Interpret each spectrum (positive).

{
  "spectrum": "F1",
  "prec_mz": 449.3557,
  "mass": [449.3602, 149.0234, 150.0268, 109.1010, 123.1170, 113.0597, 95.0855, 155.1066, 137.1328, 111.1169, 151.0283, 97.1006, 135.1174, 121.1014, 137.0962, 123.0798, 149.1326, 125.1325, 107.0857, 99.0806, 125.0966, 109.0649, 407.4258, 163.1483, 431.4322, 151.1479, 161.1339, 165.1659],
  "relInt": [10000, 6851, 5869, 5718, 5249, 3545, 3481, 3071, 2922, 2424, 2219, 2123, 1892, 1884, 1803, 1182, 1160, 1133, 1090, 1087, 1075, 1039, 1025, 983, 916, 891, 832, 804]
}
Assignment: Small ions: 163.1483 C12H19+, 155.1066 C9H15O2+, 151.1479 C11H19+, 149.1326 C11H17+, 137.1328 C10H17+, 137.0962 C9H13O+, 135.1174 C10H15+, 125.1325 C9H17+, 125.0966 C8H13O+, 123.1170 C9H15+, 121.1014 C9H13+, 113.0597 C6H9O2+, 111.1169 C8H15+, 109.1010 C8H13+, 109.0649 C7H9O+, 107.0857 C8H11+, 99.0806 C6H11O+, 97.1006 C7H13+, 95.0855 C7H11+. Elutes at 51.8 min.

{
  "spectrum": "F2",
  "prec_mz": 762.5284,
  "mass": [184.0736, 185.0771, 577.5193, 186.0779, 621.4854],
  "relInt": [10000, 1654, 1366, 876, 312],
  "label": ["C5H15NO4P+", "", "C37H69O4+", "", ""]
}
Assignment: Likely formula C40H76NO10P ([M+H]+, ion C40H77NO10P+). Class: Glycerophospholipids. Elutes at 51.9 min.

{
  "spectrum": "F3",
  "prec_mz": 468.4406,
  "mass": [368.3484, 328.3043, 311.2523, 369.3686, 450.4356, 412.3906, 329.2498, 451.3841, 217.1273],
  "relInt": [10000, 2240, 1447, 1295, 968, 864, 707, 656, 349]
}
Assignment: Ion formula C29H58NO3+; adduct and structure open. A better scan would help confirm this. Some main peaks are unassigned, so the spectrum may be mixed. Elutes at 52.0 min.

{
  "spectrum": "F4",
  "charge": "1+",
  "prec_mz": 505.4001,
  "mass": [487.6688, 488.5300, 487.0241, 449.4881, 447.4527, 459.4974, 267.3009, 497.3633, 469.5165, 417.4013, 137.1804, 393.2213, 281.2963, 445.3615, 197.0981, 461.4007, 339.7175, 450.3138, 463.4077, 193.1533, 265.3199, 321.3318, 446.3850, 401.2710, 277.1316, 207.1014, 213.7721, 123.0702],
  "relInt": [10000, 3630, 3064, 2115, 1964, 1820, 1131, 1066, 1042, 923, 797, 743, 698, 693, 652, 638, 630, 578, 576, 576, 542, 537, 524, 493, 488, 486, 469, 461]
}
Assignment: Tentative composition C30H53N2O4+. A better scan would help confirm this. Some main peaks are unassigned, so the spectrum may be mixed. Elutes at 52.0 min.

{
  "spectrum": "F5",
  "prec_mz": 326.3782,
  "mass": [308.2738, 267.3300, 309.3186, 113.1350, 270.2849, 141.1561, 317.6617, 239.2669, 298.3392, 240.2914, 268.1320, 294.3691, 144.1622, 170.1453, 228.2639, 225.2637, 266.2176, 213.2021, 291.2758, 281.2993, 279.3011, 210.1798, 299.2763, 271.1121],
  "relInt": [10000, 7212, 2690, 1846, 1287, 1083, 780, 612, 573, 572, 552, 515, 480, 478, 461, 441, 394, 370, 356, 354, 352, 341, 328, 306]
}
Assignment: Tentative composition C22H48N+. Some main peaks are unassigned, so the spectrum may be mixed. Elutes at 52.1 min.

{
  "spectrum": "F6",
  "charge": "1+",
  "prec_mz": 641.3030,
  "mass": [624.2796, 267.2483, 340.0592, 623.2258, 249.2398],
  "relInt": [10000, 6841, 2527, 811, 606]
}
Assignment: Formula candidates: C35H43F2N2O7+, score 0.13. Elutes at 52.6 min.

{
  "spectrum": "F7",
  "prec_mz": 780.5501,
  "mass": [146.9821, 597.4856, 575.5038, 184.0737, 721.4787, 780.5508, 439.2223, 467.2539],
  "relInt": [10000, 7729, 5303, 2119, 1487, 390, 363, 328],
  "label": ["C2H5NaO4P+", "", "", "", "C39H71NaO8P+ (C3H9N lost)", "C42H80NNaO8P+ precursor", "", ""]
}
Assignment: Likely formula C42H80NO8P ([M+Na]+, ion C42H80NNaO8P+). Class: Glycerophospholipids. Elutes at 52.9 min.

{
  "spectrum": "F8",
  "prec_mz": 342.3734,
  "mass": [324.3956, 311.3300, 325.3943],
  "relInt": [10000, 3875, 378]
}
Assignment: Tentative composition C22H48NO+. Elutes at 53.6 min.

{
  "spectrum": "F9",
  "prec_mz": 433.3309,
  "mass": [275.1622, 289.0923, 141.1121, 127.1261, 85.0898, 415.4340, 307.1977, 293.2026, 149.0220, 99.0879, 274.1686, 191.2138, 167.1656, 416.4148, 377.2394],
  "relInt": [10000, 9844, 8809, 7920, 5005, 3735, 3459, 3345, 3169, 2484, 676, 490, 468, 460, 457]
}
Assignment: Ion formula C27H45O4+; adduct and structure open. A better scan would help confirm this. Some main peaks are unassigned, so the spectrum may be mixed. Elutes at 53.6 min.

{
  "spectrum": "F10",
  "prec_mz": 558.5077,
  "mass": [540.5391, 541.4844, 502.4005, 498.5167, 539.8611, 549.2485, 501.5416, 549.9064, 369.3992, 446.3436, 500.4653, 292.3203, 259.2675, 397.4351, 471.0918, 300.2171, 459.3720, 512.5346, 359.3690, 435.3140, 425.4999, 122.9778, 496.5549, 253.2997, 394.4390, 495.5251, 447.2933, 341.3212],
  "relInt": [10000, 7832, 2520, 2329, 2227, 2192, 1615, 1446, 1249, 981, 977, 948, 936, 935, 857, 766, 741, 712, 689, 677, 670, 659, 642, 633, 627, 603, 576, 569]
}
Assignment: Tentative composition C33H68NO5+. A better scan would help confirm this. Elutes at 53.7 min.

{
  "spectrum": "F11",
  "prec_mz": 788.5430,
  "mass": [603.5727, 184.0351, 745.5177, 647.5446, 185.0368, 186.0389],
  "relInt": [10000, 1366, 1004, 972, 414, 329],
  "label": ["C40H75O3+", "", "", "", "", ""]
}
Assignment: Tentative composition C42H79NO10P+. Class: Glycerophospholipids. Elutes at 53.9 min.

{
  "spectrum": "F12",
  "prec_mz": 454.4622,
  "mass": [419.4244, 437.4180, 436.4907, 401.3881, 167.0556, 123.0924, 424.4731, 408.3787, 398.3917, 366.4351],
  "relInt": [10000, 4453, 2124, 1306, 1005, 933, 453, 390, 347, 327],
  "label": ["C29H55O+ (H2O + NH3 lost)", "", "", "", "", "", "", "", "", ""]
}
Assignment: A weak lead: FA 29:1, C29H56O2, [M+NH4]+. Elutes at 54.0 min.

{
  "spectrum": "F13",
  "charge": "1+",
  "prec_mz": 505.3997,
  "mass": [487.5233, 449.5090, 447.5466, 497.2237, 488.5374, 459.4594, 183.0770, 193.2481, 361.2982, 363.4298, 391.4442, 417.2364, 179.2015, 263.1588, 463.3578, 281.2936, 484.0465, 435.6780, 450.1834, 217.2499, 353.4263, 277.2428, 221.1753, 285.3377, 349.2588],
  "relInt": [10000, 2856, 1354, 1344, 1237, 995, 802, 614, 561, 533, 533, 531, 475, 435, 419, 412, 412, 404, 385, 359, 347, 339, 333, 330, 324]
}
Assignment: Tentative composition C30H53N2O4+. A better scan would help confirm this. Some main peaks are unassigned, so the spectrum may be mixed. Elutes at 54.3 min.

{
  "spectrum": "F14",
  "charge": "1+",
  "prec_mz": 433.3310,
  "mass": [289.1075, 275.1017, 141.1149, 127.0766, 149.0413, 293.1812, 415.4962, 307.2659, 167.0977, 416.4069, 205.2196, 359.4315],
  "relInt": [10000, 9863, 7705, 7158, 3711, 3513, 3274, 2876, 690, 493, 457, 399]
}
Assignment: Ion formula C27H45O4+; adduct and structure open. A better scan would help confirm this. Some main peaks are unassigned, so the spectrum may be mixed. Elutes at 54.7 min.

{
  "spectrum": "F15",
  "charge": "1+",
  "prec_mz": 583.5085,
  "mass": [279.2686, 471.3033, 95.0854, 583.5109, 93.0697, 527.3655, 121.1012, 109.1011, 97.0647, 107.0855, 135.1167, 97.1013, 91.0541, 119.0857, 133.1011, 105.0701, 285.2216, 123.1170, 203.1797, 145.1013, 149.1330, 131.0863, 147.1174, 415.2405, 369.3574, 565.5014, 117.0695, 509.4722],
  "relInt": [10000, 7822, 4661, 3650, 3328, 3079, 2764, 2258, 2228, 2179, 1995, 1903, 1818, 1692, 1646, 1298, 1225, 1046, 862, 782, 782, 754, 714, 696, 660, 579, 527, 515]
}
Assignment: Small ions: 149.1330 C11H17+, 147.1174 C11H15+, 145.1013 C11H13+, 135.1167 C10H15+, 133.1011 C10H13+, 131.0863 C10H11+, 123.1170 C9H15+, 121.1012 C9H13+, 119.0857 C9H11+, 117.0695 C9H9+, 109.1011 C8H13+, 107.0855 C8H11+, 105.0701 C8H9+, 97.1013 C7H13+, 97.0647 C6H9O+, 95.0854 C7H11+, 93.0697 C7H9+, 91.0541 C7H7+. Often a marker: 91.0541 (benzyl or tropylium); isomers are possible. Elutes at 56.0 min.

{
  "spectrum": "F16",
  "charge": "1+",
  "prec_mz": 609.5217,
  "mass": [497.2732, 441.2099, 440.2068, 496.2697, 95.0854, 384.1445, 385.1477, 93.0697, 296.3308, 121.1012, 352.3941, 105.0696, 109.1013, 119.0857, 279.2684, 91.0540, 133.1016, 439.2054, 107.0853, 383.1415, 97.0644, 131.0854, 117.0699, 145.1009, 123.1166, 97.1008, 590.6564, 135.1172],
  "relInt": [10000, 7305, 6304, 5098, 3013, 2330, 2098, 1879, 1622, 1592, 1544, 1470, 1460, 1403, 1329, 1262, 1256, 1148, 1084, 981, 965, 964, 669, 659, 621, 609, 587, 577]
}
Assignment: Small ions: 145.1009 C11H13+, 135.1172 C10H15+, 133.1016 C10H13+, 131.0854 C10H11+, 123.1166 C9H15+, 121.1012 C9H13+, 119.0857 C9H11+, 117.0699 C9H9+, 109.1013 C8H13+, 107.0853 C8H11+, 105.0696 C8H9+, 97.1008 C7H13+, 95.0854 C7H11+, 93.0697 C7H9+, 91.0540 C7H7+. Elutes at 56.1 min.

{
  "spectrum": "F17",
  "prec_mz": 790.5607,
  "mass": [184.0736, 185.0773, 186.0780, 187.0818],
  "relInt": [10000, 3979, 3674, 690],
  "label": ["C5H15NO4P+", "", "", ""]
}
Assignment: Likely formula C42H80NO10P ([M+H]+, ion C42H81NO10P+). A better scan would help confirm this. Elutes at 56.2 min.

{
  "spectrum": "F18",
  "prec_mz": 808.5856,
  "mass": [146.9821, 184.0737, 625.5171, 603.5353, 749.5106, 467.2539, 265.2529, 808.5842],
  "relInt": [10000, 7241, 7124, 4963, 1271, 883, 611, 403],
  "label": ["C2H5NaO4P+", "", "", "", "C41H75NaO8P+ (C3H9N lost)", "C23H41NaO6P+", "C18H33O+", "C44H84NNaO8P+ precursor"]
}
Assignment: A weak lead: PC 36:2, C44H84NO8P, [M+Na]+. A better scan would help confirm this. Elutes at 56.2 min.

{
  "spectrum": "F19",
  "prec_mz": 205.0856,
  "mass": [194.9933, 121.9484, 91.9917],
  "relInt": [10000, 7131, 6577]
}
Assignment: Tentative composition C12H13O3+. A better scan would help confirm this. Elutes at 56.3 min.

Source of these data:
Source: Homo sapiens
Acquired on: LTQ Orbitrap Velos
Time: 0 h
Extract: MPLEx chloroform phase (lipids)
Method: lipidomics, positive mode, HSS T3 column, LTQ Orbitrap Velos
Treatment: mock infection
Material: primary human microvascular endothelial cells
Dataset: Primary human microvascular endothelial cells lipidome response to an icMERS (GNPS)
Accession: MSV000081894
